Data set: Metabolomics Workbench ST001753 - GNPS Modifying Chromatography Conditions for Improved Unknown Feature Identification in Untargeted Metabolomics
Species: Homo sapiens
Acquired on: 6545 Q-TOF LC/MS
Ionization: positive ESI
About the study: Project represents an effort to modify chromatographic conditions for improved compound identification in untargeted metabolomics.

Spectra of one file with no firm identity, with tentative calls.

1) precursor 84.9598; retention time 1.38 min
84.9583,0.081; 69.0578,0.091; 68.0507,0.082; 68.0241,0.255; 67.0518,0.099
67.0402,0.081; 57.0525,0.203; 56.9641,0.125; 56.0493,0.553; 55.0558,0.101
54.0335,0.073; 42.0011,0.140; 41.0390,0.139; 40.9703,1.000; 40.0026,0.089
Precursor loses CO to 56.9641, CO2 to 40.9703. No confident formula. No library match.

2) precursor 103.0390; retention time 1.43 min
103.0404,0.119; 85.0279,0.142 (C4H5O2+ (H2O lost)); 60.0807,0.161; 60.0037,0.141; 59.0673,0.145
58.9538,0.070; 58.0661,0.135; 57.0529,0.123; 57.0338,0.406 (C3H5O+ (CH2O2 lost)); 45.0346,0.111 (C2H5O+ (C2H2O2 lost))
44.0499,0.158; 43.0184,1.000 (C2H3O+ (C2H4O2 lost))
Ion formula probably C4H7O3+. The call may need more than this one scan.
Structure candidates for C4H6O3 [M+H]+, most likely first: 33% Acetoacetic acid, CC(=O)CC(=O)O; 67% none of these

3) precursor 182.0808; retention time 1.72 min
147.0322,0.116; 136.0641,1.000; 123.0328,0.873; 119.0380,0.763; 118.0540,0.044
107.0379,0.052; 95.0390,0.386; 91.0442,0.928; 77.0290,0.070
Composition C9H12NO3+; not identified further. Some main peaks are unassigned, so the spectrum may be mixed.

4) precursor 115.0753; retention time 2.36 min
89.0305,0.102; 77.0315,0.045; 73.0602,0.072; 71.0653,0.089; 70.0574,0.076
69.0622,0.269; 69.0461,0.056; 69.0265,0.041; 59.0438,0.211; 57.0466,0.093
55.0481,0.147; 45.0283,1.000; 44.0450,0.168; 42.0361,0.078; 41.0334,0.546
Ion formula probably C6H11O2+. This scan alone may not settle the call. Some main peaks are unassigned, so the spectrum may be mixed.

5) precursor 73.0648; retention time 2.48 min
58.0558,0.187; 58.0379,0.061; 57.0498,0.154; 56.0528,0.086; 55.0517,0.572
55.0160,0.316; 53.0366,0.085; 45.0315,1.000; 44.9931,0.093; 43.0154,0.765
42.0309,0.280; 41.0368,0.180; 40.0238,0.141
Ion formula probably C4H9O+. The call may need more than this one scan. Some main peaks are unassigned, so the spectrum may be mixed.

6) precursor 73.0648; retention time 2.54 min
58.0606,0.180; 58.0401,0.086; 57.0559,0.194; 55.9330,0.118; 55.0531,0.406 (C4H7+ (H2O lost))
55.0175,0.225; 45.0332,0.832 (C2H5O+ (C2H4 lost)); 44.9963,0.077; 44.9786,0.526; 43.1370,0.060
43.0172,1.000 (C2H3O+ (C2H6 lost)); 41.0376,0.085 (C3H5+ (CH4O lost))
C4H9O+; most likely C4H8O as [M+H]+. No structure assigned. Likely class: Organooxygen compounds.

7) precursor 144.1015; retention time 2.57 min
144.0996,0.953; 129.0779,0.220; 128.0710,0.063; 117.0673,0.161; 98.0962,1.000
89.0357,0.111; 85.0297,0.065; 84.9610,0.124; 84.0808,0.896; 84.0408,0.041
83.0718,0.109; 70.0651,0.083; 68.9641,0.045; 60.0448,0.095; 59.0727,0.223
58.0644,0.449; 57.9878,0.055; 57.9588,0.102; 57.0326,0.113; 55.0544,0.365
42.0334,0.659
Precursor loses CH2O2 to 98.0962, C2H4O2 to 84.0808. Formula candidates: C7H14NO2+, score 0.89. If right, neutral C7H13NO2, [M+H]+. Assuming C7H14NO2+: peaks explained: 128.0710 C6H10NO2+, 98.0962 C6H12N+, 84.0808 C5H10N+, 70.0651 C4H8N+, 60.0448 C2H6NO+, 58.0644 C3H8N+, 57.0326 C3H5O+, 55.0544 C4H7+, 42.0334 C2H4N+. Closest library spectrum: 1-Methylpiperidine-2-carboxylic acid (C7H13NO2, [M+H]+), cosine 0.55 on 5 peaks; too weak to name it. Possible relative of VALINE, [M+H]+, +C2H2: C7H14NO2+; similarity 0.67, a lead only.

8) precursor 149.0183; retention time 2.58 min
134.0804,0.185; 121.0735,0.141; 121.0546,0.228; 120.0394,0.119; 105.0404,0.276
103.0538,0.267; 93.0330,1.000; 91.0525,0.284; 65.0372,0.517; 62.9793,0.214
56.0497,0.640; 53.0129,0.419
No confident formula. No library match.

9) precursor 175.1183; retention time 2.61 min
158.0577,0.090; 147.0872,0.044 (C4H11N4O2+ (C2H4 lost)); 132.0455,0.096; 130.0966,0.170 (C5H12N3O+ (CH3NO lost)); 130.0638,0.315
116.0709,0.091 (C5H10NO2+ (CH5N3 lost)); 102.0544,0.068 (C4H8NO2+ (C2H7N3 lost)); 98.9821,0.104; 94.0634,0.051; 84.9598,0.059
72.0811,0.146 (C4H10N+ (C2H5N3O2 lost)); 70.9783,0.100; 70.0646,1.000 (C4H8N+ (C2H7N3O2 lost)); 61.0102,0.057; 60.0552,0.157
60.0434,0.073 (C2H6NO+ (C4H9N3O lost))
[M+H]+ of C6H14N4O2; best candidate, uncertain: Arginine, NC(N)=NCCCC(N)C(=O)O. Likely class: Carboxylic acids and derivatives.
Structure candidates for C6H14N4O2 [M+H]+, most likely first: 62% Arginine, NC(N)=NCCCC(N)C(=O)O; 38% none of these

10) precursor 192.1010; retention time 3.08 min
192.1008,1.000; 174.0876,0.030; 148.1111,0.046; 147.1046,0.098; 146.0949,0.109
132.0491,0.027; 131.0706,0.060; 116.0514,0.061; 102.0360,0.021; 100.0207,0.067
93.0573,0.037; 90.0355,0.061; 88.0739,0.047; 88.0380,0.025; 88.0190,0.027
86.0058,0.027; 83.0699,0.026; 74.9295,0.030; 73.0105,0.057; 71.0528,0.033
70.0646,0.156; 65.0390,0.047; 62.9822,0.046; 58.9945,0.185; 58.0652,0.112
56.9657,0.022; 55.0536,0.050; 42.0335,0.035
Ion formula probably C11H14NO2+.

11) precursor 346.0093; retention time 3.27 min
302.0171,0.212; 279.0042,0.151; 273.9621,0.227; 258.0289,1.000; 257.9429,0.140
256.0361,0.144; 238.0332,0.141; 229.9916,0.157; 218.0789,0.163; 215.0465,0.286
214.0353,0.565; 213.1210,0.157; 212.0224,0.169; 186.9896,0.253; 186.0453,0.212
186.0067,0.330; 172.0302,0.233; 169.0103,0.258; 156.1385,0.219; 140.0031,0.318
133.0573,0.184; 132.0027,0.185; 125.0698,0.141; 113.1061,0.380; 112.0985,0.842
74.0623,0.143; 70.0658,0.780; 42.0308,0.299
Precursor loses CO2 to 302.0171. Small ions: 113.1061 C6H13N2+, 70.0658 C4H8N+. No confident formula. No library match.

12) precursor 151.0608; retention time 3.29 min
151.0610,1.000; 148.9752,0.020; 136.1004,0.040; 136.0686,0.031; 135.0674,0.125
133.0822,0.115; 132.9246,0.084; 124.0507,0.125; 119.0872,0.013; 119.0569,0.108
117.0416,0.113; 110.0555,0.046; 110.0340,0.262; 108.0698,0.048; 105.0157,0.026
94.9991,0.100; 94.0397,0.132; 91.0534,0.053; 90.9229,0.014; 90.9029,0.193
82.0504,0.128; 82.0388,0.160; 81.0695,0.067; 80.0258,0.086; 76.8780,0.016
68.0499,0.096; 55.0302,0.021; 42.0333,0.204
Ion formula probably C6H7N4O+.

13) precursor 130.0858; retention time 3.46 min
96.0679,0.041; 85.0275,0.062 (C4H5O2+ (C2H7N lost)); 84.0810,0.648 (C5H10N+ (CH2O2 lost)); 84.0446,1.000 (C4H6NO+ (C2H6O lost)); 77.0387,0.083 (C6H5+ (2 H2O + NH3 lost))
72.0430,0.047; 71.9302,0.081; 71.0491,0.081 (C4H7O+ (C2H5NO lost)); 60.9865,0.044; 60.0557,0.059
57.0695,0.197 (C4H9+ (C2H3NO2 lost)); 57.0338,0.052 (C3H5O+ (C3H7NO lost)); 56.9428,0.133; 56.0496,0.546 (C3H6N+ (C3H6O2 lost)); 44.9921,0.051
44.0488,0.055 (C2H6N+ (C4H6O2 lost)); 42.0401,0.100; 42.0346,0.167 (C2H4N+ (C4H8O2 lost)); 41.0393,0.342 (C3H5+ (C3H7NO2 lost))
C6H12NO2+; most likely C6H11NO2 as [M+H]+. No structure assigned.

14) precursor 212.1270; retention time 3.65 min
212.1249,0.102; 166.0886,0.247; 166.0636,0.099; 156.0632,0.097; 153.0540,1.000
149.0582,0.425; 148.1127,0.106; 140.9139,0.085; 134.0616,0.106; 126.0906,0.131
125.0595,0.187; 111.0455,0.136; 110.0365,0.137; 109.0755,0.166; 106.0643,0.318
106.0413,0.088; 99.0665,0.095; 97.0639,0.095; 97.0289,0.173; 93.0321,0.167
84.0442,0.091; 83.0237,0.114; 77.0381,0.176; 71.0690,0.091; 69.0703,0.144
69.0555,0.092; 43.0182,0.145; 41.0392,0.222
Precursor loses C3H9N to 153.0540. Small ions: 148.1127 C10H14N+, 97.0289 C5H5O2+, 84.0442 C4H6NO+, 77.0381 C6H5+, 69.0703 C5H9+, 43.0182 C2H3O+, 41.0392 C3H5+. No confident formula. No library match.

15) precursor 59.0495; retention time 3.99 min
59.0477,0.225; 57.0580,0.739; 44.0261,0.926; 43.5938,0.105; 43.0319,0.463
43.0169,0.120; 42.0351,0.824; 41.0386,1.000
Composition C3H7O+; not identified further.

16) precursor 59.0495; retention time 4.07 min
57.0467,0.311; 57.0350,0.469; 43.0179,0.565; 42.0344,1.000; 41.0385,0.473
C3H7O+; most likely C3H6O as [M+H]+. No structure assigned.

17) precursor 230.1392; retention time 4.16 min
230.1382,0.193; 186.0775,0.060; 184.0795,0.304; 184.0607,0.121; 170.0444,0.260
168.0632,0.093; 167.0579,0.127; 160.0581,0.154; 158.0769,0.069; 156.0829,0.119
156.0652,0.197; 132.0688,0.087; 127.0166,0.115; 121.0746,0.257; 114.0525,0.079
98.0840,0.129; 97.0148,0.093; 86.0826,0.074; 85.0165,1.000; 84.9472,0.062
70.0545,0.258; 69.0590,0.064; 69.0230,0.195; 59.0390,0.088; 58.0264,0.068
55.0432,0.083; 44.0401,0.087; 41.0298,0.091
Ion formula probably C11H20NO4+.

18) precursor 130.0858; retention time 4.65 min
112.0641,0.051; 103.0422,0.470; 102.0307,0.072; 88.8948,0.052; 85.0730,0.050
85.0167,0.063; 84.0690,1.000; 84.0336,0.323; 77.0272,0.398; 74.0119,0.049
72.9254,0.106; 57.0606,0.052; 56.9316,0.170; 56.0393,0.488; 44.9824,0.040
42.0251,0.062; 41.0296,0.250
Ion formula probably C6H12NO2+. Some main peaks are unassigned, so the spectrum may be mixed.

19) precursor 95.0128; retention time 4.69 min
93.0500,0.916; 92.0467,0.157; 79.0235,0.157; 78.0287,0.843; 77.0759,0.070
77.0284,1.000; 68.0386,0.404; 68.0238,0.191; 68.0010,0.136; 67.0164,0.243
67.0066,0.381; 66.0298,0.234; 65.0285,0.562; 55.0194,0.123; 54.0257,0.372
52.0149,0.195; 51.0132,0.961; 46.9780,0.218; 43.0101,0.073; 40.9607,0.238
Ion formula probably C5H3O2+. Some main peaks are unassigned, so the spectrum may be mixed.
